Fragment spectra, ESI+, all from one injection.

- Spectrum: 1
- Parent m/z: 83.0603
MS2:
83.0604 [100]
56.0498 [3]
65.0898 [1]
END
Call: Ion C4H7N2+, likely [M+H]+ of C4H6N2; structure open. A better scan would help confirm this. Eluted at 4.4 min. Collision energy 57.
Peaks:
- m/z 83.0604 precursor
- m/z 56.0498 C3H6N+
Possible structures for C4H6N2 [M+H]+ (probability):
- Fomepizole, Cc1cn[nH]c1 (47%)
- 4-methylimidazole, Cc1cnc[nH]1 (5%)
- N-methylpyrazole, Cn1cccn1 (3%)
- not listed (45%)

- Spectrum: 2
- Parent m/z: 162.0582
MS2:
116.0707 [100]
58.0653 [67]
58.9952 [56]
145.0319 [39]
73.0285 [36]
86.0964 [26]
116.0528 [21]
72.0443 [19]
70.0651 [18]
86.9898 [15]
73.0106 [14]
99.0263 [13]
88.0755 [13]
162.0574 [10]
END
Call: Ion C6H12NO2S+, likely [M+H]+ of C6H11NO2S; structure open. The spectrum may be mixed. Eluted at 4.3 min. Collision energy 57.
Peaks:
- m/z 162.0574 precursor
- m/z 145.0319 C6H9O2S+
- m/z 116.0707 C5H10NO2+
- m/z 116.0528 C5H10NS+
- m/z 99.0263 C5H7S+
- m/z 88.0755 C4H10NO+
- m/z 86.9898 C3H3OS+
- m/z 86.0964 C5H12N+
- m/z 73.0285 C3H5O2+
- m/z 73.0106 C3H5S+
- m/z 72.0443 C3H6NO+
- m/z 70.0651 C4H8N+
- m/z 58.9952 C2H3S+
- m/z 58.0653 C3H8N+
Possible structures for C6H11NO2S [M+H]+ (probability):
- 2-ethyl-1,3-thiazolidine-4-carboxylic acid, CCC1NC(C(=O)O)CS1 (33%)
- CC1(C)NC(C(=O)O)CS1 (19%)
- 6-methylthiomorpholine-3-carboxylic acid, CC1CNC(C(=O)O)CS1 (4%)
- not listed (44%)

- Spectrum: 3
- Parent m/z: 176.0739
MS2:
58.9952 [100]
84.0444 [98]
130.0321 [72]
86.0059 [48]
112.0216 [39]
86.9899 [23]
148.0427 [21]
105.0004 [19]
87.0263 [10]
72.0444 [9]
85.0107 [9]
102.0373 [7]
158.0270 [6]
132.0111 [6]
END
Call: Ion C7H14NO2S+, likely [M+H]+ of C7H13NO2S; structure open. The spectrum may be mixed. Eluted at 4.2 min. Collision energy 57.
Peaks:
- m/z 148.0427 C5H10NO2S+
- m/z 132.0111 C4H6NO2S+
- m/z 130.0321 C5H8NOS+
- m/z 112.0216 C5H6NS+
- m/z 105.0004 C3H5O2S+
- m/z 102.0373 C4H8NS+
- m/z 87.0263 C4H7S+
- m/z 86.9899 C3H3OS+
- m/z 86.0059 C3H4NS+
- m/z 85.0107 C4H5S+
- m/z 84.0444 C4H6NO+
- m/z 72.0444 C3H6NO+
- m/z 58.9952 C2H3S+
Possible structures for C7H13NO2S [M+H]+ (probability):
- 2-propyl-1,3-thiazolidine-4-carboxylic acid, CCCC1NC(C(=O)O)CS1 (18%)
- 2-propan-2-yl-1,3-thiazolidine-4-carboxylic acid, CC(C)C1NC(C(=O)O)CS1 (7%)
- not listed (75%)

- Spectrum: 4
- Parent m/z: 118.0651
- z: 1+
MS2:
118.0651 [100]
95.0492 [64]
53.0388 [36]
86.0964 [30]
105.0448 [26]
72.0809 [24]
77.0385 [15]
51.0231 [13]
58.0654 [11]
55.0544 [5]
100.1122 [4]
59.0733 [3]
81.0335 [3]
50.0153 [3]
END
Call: The ion is C8H8N+. Eluted at 4.3 min. Collision energy 57.

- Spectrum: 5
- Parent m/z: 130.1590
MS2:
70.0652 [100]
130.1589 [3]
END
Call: The ion is C8H20N+. The spectrum may be mixed. Eluted at 4.3 min. Collision energy 57.

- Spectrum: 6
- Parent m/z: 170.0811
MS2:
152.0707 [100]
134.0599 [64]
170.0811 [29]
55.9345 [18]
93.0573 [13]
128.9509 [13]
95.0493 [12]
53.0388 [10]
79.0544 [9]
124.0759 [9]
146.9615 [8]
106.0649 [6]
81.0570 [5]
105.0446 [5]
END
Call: [M+H]+ of C8H11NO3, probably pyridoxine, Cc1ncc(CO)c(CO)c1O. Eluted at 4.2 min. Collision energy 57.
Peaks:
- m/z 170.0811 precursor
- m/z 152.0707 C8H10NO2+
- m/z 134.0599 C8H8NO+
- m/z 124.0759 C7H10NO+
- m/z 106.0649 C7H8N+
- m/z 95.0493 C6H7O+
- m/z 93.0573 C6H7N+•
- m/z 79.0544 C6H7+
- m/z 53.0388 C4H5+
Possible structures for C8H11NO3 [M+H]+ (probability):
- pyridoxine, Cc1ncc(CO)c(CO)c1O (89%)
- not listed (11%)

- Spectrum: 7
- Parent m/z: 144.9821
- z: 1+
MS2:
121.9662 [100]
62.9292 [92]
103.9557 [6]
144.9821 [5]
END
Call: Reads as inorganic or metal-containing ion. Eluted at 4.3 min. Collision energy 57.

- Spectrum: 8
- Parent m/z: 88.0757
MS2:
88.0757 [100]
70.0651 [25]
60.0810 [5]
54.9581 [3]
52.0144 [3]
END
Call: Ion C4H10NO+, likely [M+H]+ of C4H9NO; structure open. Eluted at 4.2 min. Collision energy 57.
Peaks:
- m/z 88.0757 precursor
- m/z 70.0651 C4H8N+
- m/z 60.0810 C3H10N+
Possible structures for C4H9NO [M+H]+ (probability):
- 2-(1-Aziridinyl)ethanol, OCCN1CC1 (14%)
- (1-methylaziridin-2-yl)methanol, CN1CC1CO (4%)
- 1-(methylamino)prop-2-en-1-ol, C=CC(O)NC (3%)
- not listed (79%)

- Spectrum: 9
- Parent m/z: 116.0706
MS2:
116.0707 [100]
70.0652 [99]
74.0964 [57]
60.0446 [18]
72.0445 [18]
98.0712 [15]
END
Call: Tentatively Proline, O=C(O)C1CCCN1 or a related isomer (C5H9NO2, [M+H]+). Eluted at 4.4 min. Collision energy 57.
Peaks:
- m/z 116.0707 precursor
- m/z 72.0445 C3H6NO+
- m/z 70.0652 C4H8N+
- m/z 60.0446 C2H6NO+
Possible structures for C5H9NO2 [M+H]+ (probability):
- Proline, O=C(O)C1CCCN1 (37%)
- not listed (63%)

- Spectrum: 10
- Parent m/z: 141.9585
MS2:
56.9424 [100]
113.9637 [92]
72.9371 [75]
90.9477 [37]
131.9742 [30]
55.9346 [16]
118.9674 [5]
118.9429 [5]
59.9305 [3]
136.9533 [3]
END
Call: Reads as inorganic or metal-containing ion. Eluted at 4.4 min. Collision energy 57.

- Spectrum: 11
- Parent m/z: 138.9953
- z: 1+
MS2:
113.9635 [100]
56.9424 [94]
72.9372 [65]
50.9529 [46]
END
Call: Reads as inorganic or metal-containing ion. Eluted at 4.3 min. Collision energy 57.

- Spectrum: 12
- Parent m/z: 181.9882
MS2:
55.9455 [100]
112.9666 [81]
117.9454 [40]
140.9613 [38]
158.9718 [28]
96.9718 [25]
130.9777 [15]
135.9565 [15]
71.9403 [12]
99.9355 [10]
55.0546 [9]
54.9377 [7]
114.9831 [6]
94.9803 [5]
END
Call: Reads as inorganic or metal-containing ion. Eluted at 4.3 min. Collision energy 57.

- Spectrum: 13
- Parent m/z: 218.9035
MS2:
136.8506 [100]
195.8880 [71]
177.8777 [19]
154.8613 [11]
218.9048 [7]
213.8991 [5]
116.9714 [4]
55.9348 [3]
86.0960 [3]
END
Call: Reads as inorganic or metal-containing ion. Eluted at 4.3 min. Collision energy 57.

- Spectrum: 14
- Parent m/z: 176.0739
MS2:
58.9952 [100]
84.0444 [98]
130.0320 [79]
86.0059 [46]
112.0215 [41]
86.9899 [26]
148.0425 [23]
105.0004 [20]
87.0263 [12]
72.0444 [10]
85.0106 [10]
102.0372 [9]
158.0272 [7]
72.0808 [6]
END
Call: Ion C7H14NO2S+, likely [M+H]+ of C7H13NO2S; structure open. The spectrum may be mixed. Eluted at 4.3 min. Collision energy 57.
Peaks:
- m/z 148.0425 C5H10NO2S+
- m/z 130.0320 C5H8NOS+
- m/z 112.0215 C5H6NS+
- m/z 105.0004 C3H5O2S+
- m/z 102.0372 C4H8NS+
- m/z 87.0263 C4H7S+
- m/z 86.9899 C3H3OS+
- m/z 86.0059 C3H4NS+
- m/z 85.0106 C4H5S+
- m/z 84.0444 C4H6NO+
- m/z 72.0808 C4H10N+
- m/z 72.0444 C3H6NO+
- m/z 58.9952 C2H3S+
Possible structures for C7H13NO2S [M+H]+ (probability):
- 2-propyl-1,3-thiazolidine-4-carboxylic acid, CCCC1NC(C(=O)O)CS1 (18%)
- 2-propan-2-yl-1,3-thiazolidine-4-carboxylic acid, CC(C)C1NC(C(=O)O)CS1 (7%)
- not listed (75%)

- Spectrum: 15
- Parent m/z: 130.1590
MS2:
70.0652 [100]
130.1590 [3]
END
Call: The ion is C8H20N+. The spectrum may be mixed. Eluted at 4.4 min. Collision energy 57.

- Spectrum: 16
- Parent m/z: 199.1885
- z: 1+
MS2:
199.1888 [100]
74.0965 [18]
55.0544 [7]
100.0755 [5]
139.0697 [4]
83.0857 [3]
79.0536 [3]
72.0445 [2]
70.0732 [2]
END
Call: [M+H]+ of C12H23NO; best candidate, uncertain: Azacyclotridecan-2-one, O=C1CCCCCCCCCCCN1. The selected precursor is its M+1 isotope peak. Eluted at 4.2 min. Collision energy 57.

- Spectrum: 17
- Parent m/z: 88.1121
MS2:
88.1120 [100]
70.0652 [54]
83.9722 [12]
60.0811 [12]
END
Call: Ion C5H14N+, likely [M+H]+ of C5H13N; structure open. The spectrum may be mixed. Eluted at 4.2 min. Collision energy 57.

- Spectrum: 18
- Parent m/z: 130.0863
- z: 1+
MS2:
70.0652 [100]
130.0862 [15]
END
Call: Ion C6H12NO2+, likely [M+H]+ of C6H11NO2; structure open. A better scan would help confirm this. Eluted at 4.4 min. Collision energy 57.
Peaks:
- m/z 130.0862 precursor
- m/z 70.0652 C4H8N+
Possible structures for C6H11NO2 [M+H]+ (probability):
- Methyl D-prolinate, COC(=O)C1CCCN1 (31%)
- O=C(O)CC1CCCN1 (11%)
- not listed (58%)

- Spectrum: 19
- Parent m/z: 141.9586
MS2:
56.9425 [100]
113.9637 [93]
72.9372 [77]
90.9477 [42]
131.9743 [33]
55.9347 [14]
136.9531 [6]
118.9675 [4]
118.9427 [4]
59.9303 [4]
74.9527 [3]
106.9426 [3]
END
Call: Reads as inorganic or metal-containing ion. Eluted at 4.3 min. Collision energy 57.

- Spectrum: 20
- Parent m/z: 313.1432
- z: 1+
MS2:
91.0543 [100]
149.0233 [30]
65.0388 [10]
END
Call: Likely Benzyl butyl phthalate, CCCCOC(=O)c1ccccc1C(=O)OCc1ccccc1 or a close isomer (C19H20O4, [M+H]+). Eluted at 4.3 min. Collision energy 57.
Peaks:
- m/z 149.0233 C8H5O3+
- m/z 91.0543 C7H7+
- m/z 65.0388 C5H5+
Possible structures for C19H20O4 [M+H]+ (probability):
- Benzyl butyl phthalate, CCCCOC(=O)c1ccccc1C(=O)OCc1ccccc1 (85%)
- not listed (15%)

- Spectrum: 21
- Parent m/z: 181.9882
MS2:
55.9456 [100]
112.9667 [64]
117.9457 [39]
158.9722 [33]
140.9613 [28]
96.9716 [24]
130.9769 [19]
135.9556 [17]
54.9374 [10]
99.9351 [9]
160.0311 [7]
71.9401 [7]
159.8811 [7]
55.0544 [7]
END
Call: Reads as inorganic or metal-containing ion. Eluted at 4.2 min. Collision energy 57.

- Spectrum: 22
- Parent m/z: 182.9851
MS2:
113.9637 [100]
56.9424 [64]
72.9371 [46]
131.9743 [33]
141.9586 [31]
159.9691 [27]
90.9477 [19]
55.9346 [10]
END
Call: Reads as inorganic or metal-containing ion. Eluted at 4.3 min. Collision energy 57.

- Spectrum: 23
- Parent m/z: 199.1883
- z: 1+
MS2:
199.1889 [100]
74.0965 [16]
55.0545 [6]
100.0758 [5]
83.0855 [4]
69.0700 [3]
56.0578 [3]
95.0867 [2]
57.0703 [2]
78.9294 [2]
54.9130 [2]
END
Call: [M+H]+ of C12H23NO; best candidate, uncertain: Azacyclotridecan-2-one, O=C1CCCCCCCCCCCN1. The selected precursor is its M+1 isotope peak. Eluted at 4.3 min. Collision energy 57.

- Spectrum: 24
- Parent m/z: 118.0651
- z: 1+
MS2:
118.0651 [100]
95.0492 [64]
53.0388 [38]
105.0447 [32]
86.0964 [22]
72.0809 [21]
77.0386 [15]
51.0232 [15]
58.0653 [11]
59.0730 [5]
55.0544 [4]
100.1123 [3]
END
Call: The ion is C8H8N+. Eluted at 4.3 min. Collision energy 57.

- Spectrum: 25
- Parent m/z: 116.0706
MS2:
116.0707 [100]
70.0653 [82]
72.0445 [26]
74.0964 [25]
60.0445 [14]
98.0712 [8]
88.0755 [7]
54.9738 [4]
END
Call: Likely Proline, O=C(O)C1CCCN1 or a close isomer (C5H9NO2, [M+H]+). Eluted at 4.3 min. Collision energy 57.
Peaks:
- m/z 116.0707 precursor
- m/z 88.0755 C4H10NO+
- m/z 72.0445 C3H6NO+
- m/z 70.0653 C4H8N+
- m/z 60.0445 C2H6NO+
Possible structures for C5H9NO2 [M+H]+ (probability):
- Proline, O=C(O)C1CCCN1 (25%)
- 2-(prop-1-enylamino)acetic acid, CC=CNCC(=O)O (3%)
- not listed (72%)

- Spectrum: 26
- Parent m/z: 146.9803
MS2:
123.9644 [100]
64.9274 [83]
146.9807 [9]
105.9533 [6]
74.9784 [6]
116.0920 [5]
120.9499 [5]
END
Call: Reads as inorganic or metal-containing ion. Eluted at 4.4 min. Collision energy 57.

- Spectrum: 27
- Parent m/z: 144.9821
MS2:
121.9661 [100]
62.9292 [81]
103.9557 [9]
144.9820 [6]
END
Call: Reads as inorganic or metal-containing ion. Eluted at 4.3 min. Collision energy 57.

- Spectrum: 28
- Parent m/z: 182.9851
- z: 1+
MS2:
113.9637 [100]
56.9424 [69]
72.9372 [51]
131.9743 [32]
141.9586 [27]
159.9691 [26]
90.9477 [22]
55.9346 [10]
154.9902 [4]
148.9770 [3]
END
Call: Reads as inorganic or metal-containing ion. Eluted at 4.3 min. Collision energy 57.

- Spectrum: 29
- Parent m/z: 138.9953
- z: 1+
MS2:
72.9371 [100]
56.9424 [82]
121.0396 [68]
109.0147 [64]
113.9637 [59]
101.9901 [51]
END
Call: Reads as inorganic or metal-containing ion. Eluted at 4.2 min. Collision energy 57.

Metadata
Organism or sample type: Homo sapiens
MS platform: Thermo Q Exactive HF hybrid Orbitrap
Study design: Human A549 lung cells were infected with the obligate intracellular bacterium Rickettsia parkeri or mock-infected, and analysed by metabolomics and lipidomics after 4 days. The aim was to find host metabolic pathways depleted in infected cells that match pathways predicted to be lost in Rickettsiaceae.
Time: 4 days
Treatment: mock infection (DMEM only)
Material: A549 cells
Strain: A549
Run details: genotype: Human
Study: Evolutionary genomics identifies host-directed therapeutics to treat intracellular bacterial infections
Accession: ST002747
